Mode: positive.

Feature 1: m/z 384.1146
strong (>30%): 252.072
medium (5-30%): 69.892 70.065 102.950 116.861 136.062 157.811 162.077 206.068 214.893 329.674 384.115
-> [M+H]+ of C14H17N5O8, probably S-N6-succinyladenosine, O=C(O)CC(Nc1ncnc2c1ncn2C1OC(CO)C(O)C1O)C(=O)O. Observed at 41 s.
Structure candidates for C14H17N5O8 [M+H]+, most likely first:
- S-N6-succinyladenosine, O=C(O)CC(Nc1ncnc2c1ncn2C1OC(CO)C(O)C1O)C(=O)O (89%)
- not listed (11%)
Assigned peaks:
- 70.065 C4H8N+
- 136.062 C5H6N5+ protonated adenine
- 162.077 C7H8N5+
- 206.068 C8H8N5O2+
- 252.072 C9H10N5O4+
- 384.115 precursor

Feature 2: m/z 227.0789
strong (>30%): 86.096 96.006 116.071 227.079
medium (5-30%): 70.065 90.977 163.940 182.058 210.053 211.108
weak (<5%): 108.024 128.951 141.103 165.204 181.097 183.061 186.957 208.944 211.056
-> [M+Na]+ of C11H12N2O2; best candidate, uncertain: Tryptophan, NC(Cc1c[nH]c2ccccc12)C(=O)O. Observed at 61 s.
Structure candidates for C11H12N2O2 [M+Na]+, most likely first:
- Tryptophan, NC(Cc1c[nH]c2ccccc12)C(=O)O (55%)
- not listed (45%)
Assigned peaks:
- 70.065 C4H8N+
- 96.006 C2H3NNaO2+
- 116.071 C5H10NO2+
- 182.058 C10H9NNaO+
- 210.053 C11H9NNaO2+
- 227.079 precursor

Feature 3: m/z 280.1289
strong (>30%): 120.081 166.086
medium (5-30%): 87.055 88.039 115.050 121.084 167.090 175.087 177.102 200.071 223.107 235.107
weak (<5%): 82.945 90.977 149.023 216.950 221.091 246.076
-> [M+H]+ of C13H17N3O4; probably Gly-Gly-Phe, NCC(=O)NCC(=O)NC(Cc1ccccc1)C(=O)O or a near isomer. Likely class: Carboxylic acids and derivatives. Observed at 66 s.
Structure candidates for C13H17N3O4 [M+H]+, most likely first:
- Gly-Gly-Phe, NCC(=O)NCC(=O)NC(Cc1ccccc1)C(=O)O (72%)
- not listed (28%)
Assigned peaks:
- 87.055 C3H7N2O+
- 88.039 C3H6NO2+
- 115.050 C4H7N2O2+
- 120.081 C8H10N+
- 166.086 C9H12NO2+
- 175.087 C10H11N2O+
- 177.102 C10H13N2O+
- 200.071 C12H10NO2+
- 223.107 C11H15N2O3+
- 235.107 C12H15N2O3+

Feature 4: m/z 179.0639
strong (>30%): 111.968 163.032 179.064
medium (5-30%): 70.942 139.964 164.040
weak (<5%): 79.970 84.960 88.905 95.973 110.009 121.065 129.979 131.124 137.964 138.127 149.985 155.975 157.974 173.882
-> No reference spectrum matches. Formula: undetermined. Observed at 136 s.

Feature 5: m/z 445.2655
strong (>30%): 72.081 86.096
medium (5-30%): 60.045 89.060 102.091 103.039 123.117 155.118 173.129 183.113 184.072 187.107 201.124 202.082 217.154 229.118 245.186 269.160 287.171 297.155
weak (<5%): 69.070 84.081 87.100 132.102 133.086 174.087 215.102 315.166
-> C20H37N4O7+; most likely C20H36N4O7 as [M+H]+. No structure assigned. Observed at 150 s.
Assigned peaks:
- 60.045 C2H6NO+
- 69.070 C5H9+
- 72.081 C4H10N+
- 86.096 C5H12N+
- 89.060 C4H9O2+
- 102.091 C5H12NO+
- 103.039 C4H7O3+
- 123.117 C9H15+
- 133.086 C6H13O3+
- 155.118 C8H15N2O+
- 173.129 C8H17N2O2+
- 183.113 C9H15N2O2+
- 184.072 C7H10N3O3+
- 187.107 C8H15N2O3+
- 201.124 C9H17N2O3+
- 202.082 C7H12N3O4+
- 217.154 C10H21N2O3+
- 229.118 C10H17N2O4+
- 245.186 C12H25N2O3+
- 287.171 C12H23N4O4+
- 297.155 C13H21N4O4+

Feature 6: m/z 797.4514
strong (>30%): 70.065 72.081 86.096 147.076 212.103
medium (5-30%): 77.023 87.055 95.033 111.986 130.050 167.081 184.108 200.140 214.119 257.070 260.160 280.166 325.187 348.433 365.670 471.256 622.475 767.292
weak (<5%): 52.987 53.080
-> C35H61N10O11+; most likely C35H60N10O11 as [M+H]+. No structure assigned. Observed at 167 s.
Assigned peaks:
- 70.065 C4H8N+
- 72.081 C4H10N+
- 77.023 C2H5O3+
- 86.096 C5H12N+
- 87.055 C3H7N2O+
- 95.033 C2H7O4+
- 130.050 C5H8NO3+
- 147.076 C5H11N2O3+
- 167.081 C8H11N2O2+
- 184.108 C8H14N3O2+
- 200.140 C9H18N3O2+
- 212.103 C9H14N3O3+
- 214.119 C9H16N3O3+
- 260.160 C11H22N3O4+
- 280.166 C14H22N3O3+

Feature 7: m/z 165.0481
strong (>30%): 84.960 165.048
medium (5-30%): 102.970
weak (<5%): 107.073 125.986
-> Tentative composition C8H9N2S+. The call may need more than this one scan. Observed at 169 s.

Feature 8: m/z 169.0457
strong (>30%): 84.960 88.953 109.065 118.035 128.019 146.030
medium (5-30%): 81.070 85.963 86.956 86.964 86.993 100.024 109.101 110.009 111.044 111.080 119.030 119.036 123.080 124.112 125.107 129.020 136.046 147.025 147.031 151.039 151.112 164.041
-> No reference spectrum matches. Formula: undetermined. Observed at 171 s.

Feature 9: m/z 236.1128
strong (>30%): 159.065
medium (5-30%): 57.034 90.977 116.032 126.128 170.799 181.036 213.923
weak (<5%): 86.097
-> [M+NH4]+ of C9H14O6, probably triacetin, CC(=O)OCC(COC(C)=O)OC(C)=O. Observed at 173 s.
Structure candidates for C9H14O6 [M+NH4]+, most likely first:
- triacetin, CC(=O)OCC(COC(C)=O)OC(C)=O (79%)
- not listed (21%)
Assigned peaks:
- 57.034 C3H5O+
- 159.065 C7H11O4+

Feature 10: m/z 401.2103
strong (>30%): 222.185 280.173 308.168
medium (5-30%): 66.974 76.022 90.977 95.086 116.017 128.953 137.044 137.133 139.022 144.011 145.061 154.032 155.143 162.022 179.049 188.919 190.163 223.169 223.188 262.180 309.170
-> C19H33N2O5S+; most likely C19H32N2O5S as [M+H]+. No structure assigned. Likely class: Carboxylic acids and derivatives. Observed at 243 s.
Assigned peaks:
- 76.022 C2H6NS+
- 95.086 C7H11+
- 116.017 C4H6NOS+
- 137.044 C4H9O5+
- 137.133 C10H17+
- 139.022 C7H7OS+
- 144.011 C5H6NO2S+
- 145.061 C5H9N2O3+
- 154.032 C7H8NOS+
- 155.143 C10H19O+
- 162.022 C5H8NO3S+
- 190.163 C10H24NS+
- 222.185 C14H24NO+
- 223.169 C14H23O2+
- 262.180 C16H24NO2+
- 280.173 C16H26NOS+
- 308.168 C17H26NO2S+

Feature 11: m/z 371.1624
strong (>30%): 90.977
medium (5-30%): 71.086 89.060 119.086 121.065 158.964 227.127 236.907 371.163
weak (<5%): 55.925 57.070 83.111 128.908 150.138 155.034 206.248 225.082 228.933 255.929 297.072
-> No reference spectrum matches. Formula: undetermined. Fragments with one fitting formula: 121.065 C8H9O+, 119.086 C9H11+, 89.060 C4H9O2+, 71.086 C5H11+. Observed at 355 s.

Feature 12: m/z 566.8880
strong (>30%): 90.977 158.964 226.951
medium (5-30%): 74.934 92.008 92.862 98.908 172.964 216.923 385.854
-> Reads as inorganic or metal-containing ion. Observed at 379 s.

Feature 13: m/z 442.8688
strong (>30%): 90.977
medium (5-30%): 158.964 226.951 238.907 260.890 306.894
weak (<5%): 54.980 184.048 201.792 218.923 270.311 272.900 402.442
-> Reads as inorganic or metal-containing ion. Observed at 409 s.

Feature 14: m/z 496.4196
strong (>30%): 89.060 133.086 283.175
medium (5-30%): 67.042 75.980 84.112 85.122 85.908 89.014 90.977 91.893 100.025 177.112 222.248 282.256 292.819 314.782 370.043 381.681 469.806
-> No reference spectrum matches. Formula: undetermined. Fragments with one fitting formula: 133.086 C6H13O3+, 89.060 C4H9O2+. Observed at 412 s.

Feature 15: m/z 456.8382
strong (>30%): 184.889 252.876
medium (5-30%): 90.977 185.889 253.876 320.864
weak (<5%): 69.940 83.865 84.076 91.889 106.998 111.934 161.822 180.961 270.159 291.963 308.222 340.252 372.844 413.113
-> Reads as inorganic or metal-containing ion. Observed at 418 s.

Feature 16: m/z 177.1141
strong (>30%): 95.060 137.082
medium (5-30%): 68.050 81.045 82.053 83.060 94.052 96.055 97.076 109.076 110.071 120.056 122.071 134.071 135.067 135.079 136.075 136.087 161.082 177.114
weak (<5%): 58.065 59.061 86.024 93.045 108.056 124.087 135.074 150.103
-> C9H13N4+; most likely C9H12N4 as [M+H]+. No structure assigned. Observed at 438 s.
Assigned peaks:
- 58.065 C3H8N+
- 68.050 C4H6N+
- 81.045 C4H5N2+
- 83.060 C4H7N2+
- 94.052 C5H6N2+•
- 95.060 C5H7N2+
- 96.055 C4H6N3+
- 97.076 C5H9N2+
- 108.056 C5H6N3+
- 109.076 C6H9N2+
- 110.071 C5H8N3+
- 120.056 C6H6N3+
- 122.071 C6H8N3+
- 124.087 C6H10N3+
- 134.071 C7H8N3+
- 135.067 C6H7N4+
- 135.079 C7H9N3+•
- 136.087 C7H10N3+
- 137.082 C6H9N4+
- 150.103 C8H12N3+
- 161.082 C8H9N4+
- 177.114 precursor

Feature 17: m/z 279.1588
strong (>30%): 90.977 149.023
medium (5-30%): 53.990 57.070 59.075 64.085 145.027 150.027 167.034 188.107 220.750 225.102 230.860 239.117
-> C16H23O4+; most likely C16H22O4 as [M+H]+. No structure assigned. Likely class: Benzene and substituted derivatives. Observed at 447 s.
Structure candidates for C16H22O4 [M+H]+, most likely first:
- Octyl hydrogen phthalate, CCCCCCCCOC(=O)c1ccccc1C(=O)O (16%)
- Diisobutyl phthalate, CC(C)COC(=O)c1ccccc1C(=O)OCC(C)C (9%)
- Dibutyl phthalate, CCCCOC(=O)c1ccccc1C(=O)OCCCC (6%)
- not listed (69%)
Assigned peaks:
- 57.070 C4H9+
- 149.023 C8H5O3+
- 167.034 C8H7O4+

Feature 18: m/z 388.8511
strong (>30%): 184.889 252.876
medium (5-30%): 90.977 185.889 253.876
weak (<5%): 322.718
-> Reads as inorganic or metal-containing ion. Observed at 497 s.

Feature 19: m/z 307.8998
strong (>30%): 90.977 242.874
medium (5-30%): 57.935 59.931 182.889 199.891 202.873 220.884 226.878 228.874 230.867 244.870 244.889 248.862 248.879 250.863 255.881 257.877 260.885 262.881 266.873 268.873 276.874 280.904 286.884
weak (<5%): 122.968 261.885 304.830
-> Reads as inorganic or metal-containing ion. Observed at 501 s.

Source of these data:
Species: Mus sp.
Acquired on: Q Exactive
Preparation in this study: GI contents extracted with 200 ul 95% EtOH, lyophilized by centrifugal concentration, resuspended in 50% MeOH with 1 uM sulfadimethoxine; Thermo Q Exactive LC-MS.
Sample: material: small intestine lumen contents
Title: Mice GI lumen contents
MassIVE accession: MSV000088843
